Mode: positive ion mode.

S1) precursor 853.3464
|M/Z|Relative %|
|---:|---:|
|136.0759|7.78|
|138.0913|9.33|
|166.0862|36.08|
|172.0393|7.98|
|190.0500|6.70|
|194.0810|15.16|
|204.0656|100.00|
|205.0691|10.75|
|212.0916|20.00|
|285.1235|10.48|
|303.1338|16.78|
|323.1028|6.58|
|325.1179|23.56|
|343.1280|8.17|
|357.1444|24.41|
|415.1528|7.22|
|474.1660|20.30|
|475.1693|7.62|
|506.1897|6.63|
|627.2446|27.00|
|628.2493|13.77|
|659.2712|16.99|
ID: Peaks explained: 204.0656 C11H10NO3+, 166.0862 C9H12NO2+. Likely formula C42H52N4O15 ([M+H]+, ion C42H53N4O15+). Likely class: Tetrapyrroles and derivatives. Retention 175 s.

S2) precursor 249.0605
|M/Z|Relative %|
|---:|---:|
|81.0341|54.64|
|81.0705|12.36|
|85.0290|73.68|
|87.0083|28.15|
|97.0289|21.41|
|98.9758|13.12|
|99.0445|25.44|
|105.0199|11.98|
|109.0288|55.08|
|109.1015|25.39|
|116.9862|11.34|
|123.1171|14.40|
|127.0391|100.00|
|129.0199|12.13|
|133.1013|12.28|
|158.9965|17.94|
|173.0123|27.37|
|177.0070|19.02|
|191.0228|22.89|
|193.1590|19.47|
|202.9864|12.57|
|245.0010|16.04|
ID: Assigned ions: 127.0391 C6H7O3+, 109.0288 C6H5O2+, 85.0290 C4H5O2+. Tentative composition C9H13O8+. Retention 179 s.
Possible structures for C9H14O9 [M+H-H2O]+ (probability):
  12% O=C(O)CC(=O)OCC1OC(O)C(O)C(O)C1O
  88% not listed

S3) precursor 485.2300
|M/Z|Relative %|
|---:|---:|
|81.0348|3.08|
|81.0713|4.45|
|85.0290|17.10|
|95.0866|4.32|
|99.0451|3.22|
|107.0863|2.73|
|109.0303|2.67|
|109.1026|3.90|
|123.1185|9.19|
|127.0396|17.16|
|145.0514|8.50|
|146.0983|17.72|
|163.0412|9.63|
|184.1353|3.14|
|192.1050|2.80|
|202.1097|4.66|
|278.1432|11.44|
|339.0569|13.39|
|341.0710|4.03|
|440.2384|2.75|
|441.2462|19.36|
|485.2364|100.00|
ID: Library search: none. No confident formula. Small ions: 127.0396 C6H7O3+, 107.0863 C8H11+, 99.0451 C5H7O2+, 95.0866 C7H11+, 85.0290 C4H5O2+. Retention 181 s.

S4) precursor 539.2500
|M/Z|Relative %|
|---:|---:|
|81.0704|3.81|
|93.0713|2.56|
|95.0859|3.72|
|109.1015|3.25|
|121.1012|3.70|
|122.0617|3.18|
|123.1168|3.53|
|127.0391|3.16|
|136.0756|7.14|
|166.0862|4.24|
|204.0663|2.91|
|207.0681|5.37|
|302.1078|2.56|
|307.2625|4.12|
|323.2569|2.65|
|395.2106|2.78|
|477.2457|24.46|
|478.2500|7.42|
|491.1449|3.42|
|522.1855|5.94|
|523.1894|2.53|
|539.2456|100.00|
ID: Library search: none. No confident formula. Small ions: 123.1168 C9H15+, 121.1012 C9H13+, 109.1015 C8H13+, 95.0859 C7H11+, 81.0704 C6H9+. Retention 186 s.

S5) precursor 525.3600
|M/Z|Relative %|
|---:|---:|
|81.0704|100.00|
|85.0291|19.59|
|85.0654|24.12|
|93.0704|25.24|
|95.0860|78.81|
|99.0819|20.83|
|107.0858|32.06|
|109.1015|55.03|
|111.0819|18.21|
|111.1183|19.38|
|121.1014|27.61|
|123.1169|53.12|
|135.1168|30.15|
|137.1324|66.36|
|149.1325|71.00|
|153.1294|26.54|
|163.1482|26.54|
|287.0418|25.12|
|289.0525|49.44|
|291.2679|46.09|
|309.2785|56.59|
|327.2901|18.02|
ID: Fragments: 149.1325 C11H17+, 95.0860 C7H11+, 81.0704 C6H9+. Tentative composition C26H53O10+. Retention 186 s.

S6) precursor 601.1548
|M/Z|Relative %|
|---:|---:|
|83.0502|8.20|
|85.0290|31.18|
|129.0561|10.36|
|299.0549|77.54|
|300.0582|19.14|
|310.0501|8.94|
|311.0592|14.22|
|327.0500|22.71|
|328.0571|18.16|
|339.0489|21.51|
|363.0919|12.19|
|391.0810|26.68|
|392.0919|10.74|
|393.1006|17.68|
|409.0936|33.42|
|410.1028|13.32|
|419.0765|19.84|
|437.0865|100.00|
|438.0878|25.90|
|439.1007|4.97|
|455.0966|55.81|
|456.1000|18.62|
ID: Tentatively isovitexin 2''-O-rhamnoside, CC1OC(OC2C(c3c(O)cc4oc(-c5ccc(O)cc5)cc(=O)c4c3O)OC(CO)C(O)C2O)C(O)C(O)C1O or a related isomer (C27H30O14, [M+Na]+). This ion alone may not settle the call. Retention 189 s.

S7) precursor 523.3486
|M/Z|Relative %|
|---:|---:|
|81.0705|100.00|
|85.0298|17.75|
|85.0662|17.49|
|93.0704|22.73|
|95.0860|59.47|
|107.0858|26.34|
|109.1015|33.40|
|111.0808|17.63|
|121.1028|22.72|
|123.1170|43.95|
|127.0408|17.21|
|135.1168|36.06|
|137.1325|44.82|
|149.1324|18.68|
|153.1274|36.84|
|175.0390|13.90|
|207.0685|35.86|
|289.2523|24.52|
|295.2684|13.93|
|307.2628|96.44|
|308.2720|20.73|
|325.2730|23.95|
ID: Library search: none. Tentative formulas, best first: C27H47N4O6+ 0.11. Small ions: 137.1325 C10H17+, 135.1168 C10H15+, 123.1170 C9H15+, 95.0860 C7H11+, 81.0705 C6H9+. Retention 192 s.

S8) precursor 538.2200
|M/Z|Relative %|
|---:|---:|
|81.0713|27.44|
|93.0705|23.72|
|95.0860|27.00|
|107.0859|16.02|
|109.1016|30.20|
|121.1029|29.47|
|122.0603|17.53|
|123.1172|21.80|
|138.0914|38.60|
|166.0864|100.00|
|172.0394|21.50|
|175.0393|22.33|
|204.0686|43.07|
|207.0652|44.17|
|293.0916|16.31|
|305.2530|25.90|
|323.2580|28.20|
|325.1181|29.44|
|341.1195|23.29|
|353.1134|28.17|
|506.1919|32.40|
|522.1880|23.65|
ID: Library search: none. No confident formula. Small ions: 123.1172 C9H15+, 122.0603 C7H8NO+, 109.1016 C8H13+, 95.0860 C7H11+, 93.0705 C7H9+. Retention 192 s.

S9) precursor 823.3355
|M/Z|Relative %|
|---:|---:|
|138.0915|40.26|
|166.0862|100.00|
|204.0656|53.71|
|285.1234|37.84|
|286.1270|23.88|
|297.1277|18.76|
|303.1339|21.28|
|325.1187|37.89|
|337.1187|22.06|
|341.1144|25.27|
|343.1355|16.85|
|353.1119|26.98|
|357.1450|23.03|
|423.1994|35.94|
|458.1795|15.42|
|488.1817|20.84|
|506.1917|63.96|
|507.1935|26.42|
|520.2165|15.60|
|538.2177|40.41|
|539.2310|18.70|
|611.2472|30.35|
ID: Tentative composition C41H51N4O14+. A better scan would help confirm this. Retention 193 s.

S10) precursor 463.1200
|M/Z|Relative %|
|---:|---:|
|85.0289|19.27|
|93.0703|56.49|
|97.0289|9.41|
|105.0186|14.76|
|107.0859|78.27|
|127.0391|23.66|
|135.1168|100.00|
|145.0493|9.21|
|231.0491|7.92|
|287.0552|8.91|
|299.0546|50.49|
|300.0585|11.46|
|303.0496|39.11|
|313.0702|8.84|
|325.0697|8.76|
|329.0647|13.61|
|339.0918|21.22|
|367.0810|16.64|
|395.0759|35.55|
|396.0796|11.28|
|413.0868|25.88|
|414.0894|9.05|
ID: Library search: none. Tentative formulas, best first: C26H23O6S+ 0.21. Small ions: 135.1168 C10H15+, 107.0859 C8H11+, 105.0186 C3H5O4+, 93.0703 C7H9+, 85.0289 C4H5O2+. Retention 193 s.

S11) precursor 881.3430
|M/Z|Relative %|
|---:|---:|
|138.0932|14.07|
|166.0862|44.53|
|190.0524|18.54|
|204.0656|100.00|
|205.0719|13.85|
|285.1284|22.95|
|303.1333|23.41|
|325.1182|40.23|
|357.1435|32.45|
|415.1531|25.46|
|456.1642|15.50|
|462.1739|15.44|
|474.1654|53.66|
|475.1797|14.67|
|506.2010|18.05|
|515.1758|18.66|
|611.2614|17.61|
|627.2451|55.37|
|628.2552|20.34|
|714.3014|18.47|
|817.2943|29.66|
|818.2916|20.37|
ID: Assigned ions: 474.1654 C26H24N3O6+, 325.1182 C18H17N2O4+, 204.0656 C11H10NO3+, 166.0862 C9H12NO2+. Likely formula C43H52N4O16 ([M+H]+, ion C43H53N4O16+). Likely class: Tetrapyrroles and derivatives. Retention 194 s.
Possible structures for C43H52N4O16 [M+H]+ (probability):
  12% COC(=O)C1C(=O)c2c([nH]c(Cc3[nH]c(C=O)c(C)c3CCOC3OC(COC(C)=O)C(O)C(O)C3O)c2C)C1c1[nH]c(C=C2NC(=O)C(C(O)CO)=C2C)c(C)c1CCC(=O)O (in silico)
  8% COC(=O)C1C(=O)c2c([nH]c(Cc3[nH]c(C=O)c(C)c3CCOC3OC(CO)C(O)C(O)C3O)c2C)C1c1[nH]c(C=C2NC(=O)C(C(CO)OC(C)=O)=C2C)c(C)c1CCC(=O)O (in silico)
  80% not listed

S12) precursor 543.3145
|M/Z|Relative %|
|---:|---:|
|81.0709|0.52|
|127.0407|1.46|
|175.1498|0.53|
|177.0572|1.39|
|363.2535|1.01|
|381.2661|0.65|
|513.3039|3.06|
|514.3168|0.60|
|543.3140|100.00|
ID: Tentative composition C26H48NaO10+. A better scan would help confirm this. Retention 194 s.

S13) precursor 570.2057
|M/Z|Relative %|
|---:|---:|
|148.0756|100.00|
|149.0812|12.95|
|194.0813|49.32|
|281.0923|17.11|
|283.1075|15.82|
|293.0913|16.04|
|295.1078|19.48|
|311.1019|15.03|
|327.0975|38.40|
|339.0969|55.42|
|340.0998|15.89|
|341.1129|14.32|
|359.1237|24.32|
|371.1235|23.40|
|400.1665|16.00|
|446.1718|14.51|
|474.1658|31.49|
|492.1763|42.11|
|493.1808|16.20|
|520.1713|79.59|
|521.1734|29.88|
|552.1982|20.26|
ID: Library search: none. No confident formula. Mass differences fit H2O to 552.1982. Retention 195 s.

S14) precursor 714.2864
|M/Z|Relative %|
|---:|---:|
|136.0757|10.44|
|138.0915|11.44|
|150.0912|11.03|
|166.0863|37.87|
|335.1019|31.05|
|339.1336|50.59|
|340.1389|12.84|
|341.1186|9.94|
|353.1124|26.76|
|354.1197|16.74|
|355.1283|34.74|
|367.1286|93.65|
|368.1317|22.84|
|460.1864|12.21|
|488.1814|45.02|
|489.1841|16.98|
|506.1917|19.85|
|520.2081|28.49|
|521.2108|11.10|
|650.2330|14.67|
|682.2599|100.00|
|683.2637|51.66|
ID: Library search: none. No confident formula. Mass differences fit CH4O to 682.2599. Retention 196 s.

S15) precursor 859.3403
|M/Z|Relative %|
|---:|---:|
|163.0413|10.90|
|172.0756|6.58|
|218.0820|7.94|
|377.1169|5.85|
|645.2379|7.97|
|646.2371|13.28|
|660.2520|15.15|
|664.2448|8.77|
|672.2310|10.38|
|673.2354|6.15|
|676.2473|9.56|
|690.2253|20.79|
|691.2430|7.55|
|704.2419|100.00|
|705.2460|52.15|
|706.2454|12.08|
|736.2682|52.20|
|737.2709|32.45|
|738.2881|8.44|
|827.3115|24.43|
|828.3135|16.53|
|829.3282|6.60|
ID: Assigned ions: 827.3115 C41H48N4NaO13+, 736.2682 C35H43N3NaO13+, 705.2460 C40H37N2O10+, 704.2419 C34H39N3NaO12+, 690.2253 C33H37N3NaO12+, 660.2520 C33H39N3NaO10+. Tentative composition C42H52N4NaO14+. Retention 196 s.

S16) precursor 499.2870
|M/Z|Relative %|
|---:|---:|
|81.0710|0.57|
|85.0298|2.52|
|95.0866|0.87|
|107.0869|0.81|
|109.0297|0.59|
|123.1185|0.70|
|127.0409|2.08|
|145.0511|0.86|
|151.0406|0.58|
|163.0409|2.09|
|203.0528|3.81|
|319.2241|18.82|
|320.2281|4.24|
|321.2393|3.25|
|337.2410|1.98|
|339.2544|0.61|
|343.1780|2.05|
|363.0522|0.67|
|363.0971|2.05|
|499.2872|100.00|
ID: Assigned ions: 321.2393 C18H34NaO3+, 319.2241 C18H32NaO3+, 203.0528 C6H12NaO6+. Tentative composition C24H44NaO9+. Retention 197 s.

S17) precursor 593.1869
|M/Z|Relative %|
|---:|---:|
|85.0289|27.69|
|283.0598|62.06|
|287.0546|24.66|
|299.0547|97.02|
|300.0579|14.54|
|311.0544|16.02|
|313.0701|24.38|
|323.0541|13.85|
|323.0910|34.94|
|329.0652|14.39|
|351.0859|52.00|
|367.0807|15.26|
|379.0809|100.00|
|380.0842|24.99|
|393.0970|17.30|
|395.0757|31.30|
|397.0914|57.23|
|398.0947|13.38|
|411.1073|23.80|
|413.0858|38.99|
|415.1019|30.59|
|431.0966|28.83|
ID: Main product ions: 413.0858 C21H17O9+, 397.0914 C21H17O8+, 351.0859 C20H15O6+, 323.0910 C19H15O5+, 299.0547 C16H11O6+, 283.0598 C16H11O5+. Likely formula C28H32O14 ([M+H]+, ion C28H33O14+). Retention 198 s.

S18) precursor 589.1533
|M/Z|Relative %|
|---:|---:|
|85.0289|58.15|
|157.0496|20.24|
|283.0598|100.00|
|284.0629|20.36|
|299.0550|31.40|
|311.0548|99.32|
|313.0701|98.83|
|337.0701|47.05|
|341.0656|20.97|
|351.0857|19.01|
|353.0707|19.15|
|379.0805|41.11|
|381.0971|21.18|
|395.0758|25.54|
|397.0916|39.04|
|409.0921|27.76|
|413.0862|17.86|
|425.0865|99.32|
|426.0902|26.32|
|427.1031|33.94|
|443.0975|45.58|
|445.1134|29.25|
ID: Fragments: 425.0865 C22H17O9+, 337.0701 C19H13O6+, 313.0701 C17H13O6+, 311.0548 C17H11O6+, 283.0598 C16H11O5+, 85.0289 C4H5O2+. Tentative composition C28H29O14+. Retention 199 s.

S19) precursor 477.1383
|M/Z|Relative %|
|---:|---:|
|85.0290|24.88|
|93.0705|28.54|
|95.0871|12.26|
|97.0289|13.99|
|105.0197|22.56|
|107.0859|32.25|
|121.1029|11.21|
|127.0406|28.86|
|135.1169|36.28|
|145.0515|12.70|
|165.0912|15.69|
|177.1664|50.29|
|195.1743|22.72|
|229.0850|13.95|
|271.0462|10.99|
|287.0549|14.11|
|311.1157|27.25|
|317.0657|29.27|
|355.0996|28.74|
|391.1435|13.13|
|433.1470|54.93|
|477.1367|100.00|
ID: Likely formula C21H26O11 ([M+Na]+, ion C21H26NaO11+). A better scan would help confirm this. Retention 202 s.

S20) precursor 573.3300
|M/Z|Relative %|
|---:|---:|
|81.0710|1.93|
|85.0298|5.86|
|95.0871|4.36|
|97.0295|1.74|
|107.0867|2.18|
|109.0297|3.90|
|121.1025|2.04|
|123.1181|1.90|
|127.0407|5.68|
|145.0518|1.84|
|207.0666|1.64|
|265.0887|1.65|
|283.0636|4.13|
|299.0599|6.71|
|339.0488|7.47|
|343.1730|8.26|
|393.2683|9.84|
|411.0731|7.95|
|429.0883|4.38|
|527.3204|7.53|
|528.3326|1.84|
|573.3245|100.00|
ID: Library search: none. No confident formula. Mass differences fit C6H12O6 to 393.2683. Retention 204 s.

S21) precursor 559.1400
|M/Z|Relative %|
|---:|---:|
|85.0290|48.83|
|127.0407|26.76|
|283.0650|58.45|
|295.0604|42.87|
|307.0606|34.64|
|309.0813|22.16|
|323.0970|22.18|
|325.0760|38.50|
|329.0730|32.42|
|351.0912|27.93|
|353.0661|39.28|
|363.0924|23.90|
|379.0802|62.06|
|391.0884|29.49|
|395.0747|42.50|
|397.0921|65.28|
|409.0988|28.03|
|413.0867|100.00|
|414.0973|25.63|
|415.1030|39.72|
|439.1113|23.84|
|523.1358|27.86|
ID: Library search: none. No confident formula. Small ions: 85.0290 C4H5O2+. Retention 205 s.

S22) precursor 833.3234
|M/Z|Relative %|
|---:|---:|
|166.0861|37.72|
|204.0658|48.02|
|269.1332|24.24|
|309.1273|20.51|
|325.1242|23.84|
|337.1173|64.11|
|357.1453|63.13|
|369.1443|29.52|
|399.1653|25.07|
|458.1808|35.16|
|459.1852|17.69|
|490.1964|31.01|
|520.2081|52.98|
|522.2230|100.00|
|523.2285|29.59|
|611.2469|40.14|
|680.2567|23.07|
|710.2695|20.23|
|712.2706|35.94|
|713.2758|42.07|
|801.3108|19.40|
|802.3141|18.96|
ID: Assigned ions: 522.2230 C28H32N3O7+, 520.2081 C28H30N3O7+, 357.1453 C19H21N2O5+, 337.1173 C19H17N2O4+. Tentative composition C42H49N4O14+. Likely class: Tetrapyrroles and derivatives. Retention 206 s.

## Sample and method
Organism or sample type: Zea mays
Mass spectrometer: Q-Exactive
Method: Q-Exactive LC-MS/MS
Health: healthy
Project: 3D-Maize I
MassIVE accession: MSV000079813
